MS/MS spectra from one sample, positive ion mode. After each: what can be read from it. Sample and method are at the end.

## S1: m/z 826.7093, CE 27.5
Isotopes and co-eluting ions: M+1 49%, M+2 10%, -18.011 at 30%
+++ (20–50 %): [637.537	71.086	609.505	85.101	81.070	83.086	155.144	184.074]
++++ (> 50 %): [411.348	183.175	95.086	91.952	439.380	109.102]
Ion formula probably C49H96NO8+. A better scan would help confirm this. (p = 0.84). RT 1064 s.
Annotated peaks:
  m/z 439.380 C27H51O4+
  m/z 411.348 C25H47O4+
  m/z 183.175 C12H23O+
  m/z 155.144 C10H19O+
  m/z 109.102 C8H13+
  m/z 95.086 C7H11+
  m/z 85.101 C6H13+
  m/z 83.086 C6H11+
  m/z 81.070 C6H9+
  m/z 71.086 C5H11+

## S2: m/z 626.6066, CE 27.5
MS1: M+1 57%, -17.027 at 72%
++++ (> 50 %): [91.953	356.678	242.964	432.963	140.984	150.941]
Likely inorganic or metal-containing ion. (p = 0.65). RT 1062 s.

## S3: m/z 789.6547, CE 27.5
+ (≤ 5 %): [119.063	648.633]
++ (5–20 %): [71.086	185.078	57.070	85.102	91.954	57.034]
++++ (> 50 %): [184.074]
Likely the lipid PC O-37:1 (C45H90NO7P, [M+H]+). What was isolated is the M+1 isotope of that ion. (p = 0.77) The spectrum may be mixed. RT 1067 s.

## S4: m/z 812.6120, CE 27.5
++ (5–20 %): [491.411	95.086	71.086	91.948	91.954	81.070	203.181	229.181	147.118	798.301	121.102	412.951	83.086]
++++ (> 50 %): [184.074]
Likely the lipid PC 38:3 (C46H86NO8P, [M+H]+). (p = 0.71) The spectrum may be mixed. RT 1067 s.
Annotated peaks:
  m/z 491.411 C31H55O4+
  m/z 229.181 C13H25O3+
  m/z 203.181 C15H23+
  m/z 184.074 C5H15NO4P+
  m/z 147.118 C11H15+
  m/z 121.102 C9H13+
  m/z 95.086 C7H11+
  m/z 83.086 C6H11+
  m/z 81.070 C6H9+
  m/z 71.086 C5H11+

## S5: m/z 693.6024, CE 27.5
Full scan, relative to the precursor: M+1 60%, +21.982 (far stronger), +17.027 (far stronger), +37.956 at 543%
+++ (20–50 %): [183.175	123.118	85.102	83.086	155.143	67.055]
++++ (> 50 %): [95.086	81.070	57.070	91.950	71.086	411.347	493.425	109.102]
Ion formula probably C43H81O6+. RT 1067 s.
Annotated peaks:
  m/z 493.425 C31H57O4+
  m/z 411.347 C25H47O4+
  m/z 183.175 C12H23O+
  m/z 155.143 C10H19O+
  m/z 123.118 C9H15+
  m/z 109.102 C8H13+
  m/z 95.086 C7H11+
  m/z 85.102 C6H13+
  m/z 83.086 C6H11+
  m/z 81.070 C6H9+
  m/z 71.086 C5H11+
  m/z 67.055 C5H7+
  m/z 57.070 C4H9+

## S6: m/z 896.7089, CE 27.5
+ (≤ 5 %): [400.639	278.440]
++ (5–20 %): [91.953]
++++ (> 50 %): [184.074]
Likely the lipid PC 44:3 (C52H98NO8P, [M+H]+). (p = 0.81). RT 1062 s.
Annotated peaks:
  m/z 184.074 C5H15NO4P+

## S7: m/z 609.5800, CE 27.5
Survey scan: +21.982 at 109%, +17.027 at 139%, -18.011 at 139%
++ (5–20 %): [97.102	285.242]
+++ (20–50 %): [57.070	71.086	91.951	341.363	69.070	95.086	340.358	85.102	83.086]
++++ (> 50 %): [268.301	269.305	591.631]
Ion formula probably C39H77O4+. Some main peaks are unassigned, so the spectrum may be mixed. RT 1062 s.

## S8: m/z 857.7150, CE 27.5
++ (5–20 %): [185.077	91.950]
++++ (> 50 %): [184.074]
Likely the lipid PC O-42:2 (C50H98NO7P, [M+H]+). What was isolated is the M+1 isotope of that ion. (p = 0.76). RT 1059 s.

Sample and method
Species: Mus musculus
MS platform: Thermo Q Exactive Orbitrap
Study design: Mice on different diets (control, high-fat diet, linoleic acid-enriched diet) were treated with dimethyl fumarate or vehicle in an EAE model of multiple sclerosis. Plasma lipidomics tests how diet changes the response to dimethyl fumarate.
Material: blood plasma
Treatment: vehicle
Medium: linoleic acid-enriched diet
Run details: diet: LA; sample source: Plasma
Dataset: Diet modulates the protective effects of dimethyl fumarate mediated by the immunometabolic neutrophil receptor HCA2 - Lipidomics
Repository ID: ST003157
